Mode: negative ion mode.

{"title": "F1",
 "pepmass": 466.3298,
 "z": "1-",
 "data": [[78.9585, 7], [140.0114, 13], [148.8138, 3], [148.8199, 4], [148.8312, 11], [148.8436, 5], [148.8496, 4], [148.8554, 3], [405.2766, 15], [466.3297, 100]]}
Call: Likely the lipid LPE O-18:0 (C23H50NO6P, [M-H]-). RT = 6.1 min Collision energy 30.

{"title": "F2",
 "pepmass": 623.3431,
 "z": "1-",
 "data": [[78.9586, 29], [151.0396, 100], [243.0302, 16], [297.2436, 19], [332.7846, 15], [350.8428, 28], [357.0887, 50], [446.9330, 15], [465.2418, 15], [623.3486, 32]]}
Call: Best ion formula, uncertain: C33H51O11-. A better scan would help confirm this. RT = 6.1 min Collision energy 30.

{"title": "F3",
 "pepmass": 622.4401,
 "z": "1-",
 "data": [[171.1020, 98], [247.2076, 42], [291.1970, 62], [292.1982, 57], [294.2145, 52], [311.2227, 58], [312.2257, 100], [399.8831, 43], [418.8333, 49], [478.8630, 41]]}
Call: Ion formula C36H61O8-; adduct and structure open. The selected precursor is its M+1 isotope peak. RT = 6.1 min Collision energy 30.

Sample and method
Source: Helicoverpa armigera
Instrument: Thermo Fusion Tribrid Orbitrap
Medium: artificial diet
Time: early response (0.5-6 h)
Treatment: artificial diet (control)
Material: whole larvae
Method: negative mode
Sample metadata: sample source: Early
Dataset: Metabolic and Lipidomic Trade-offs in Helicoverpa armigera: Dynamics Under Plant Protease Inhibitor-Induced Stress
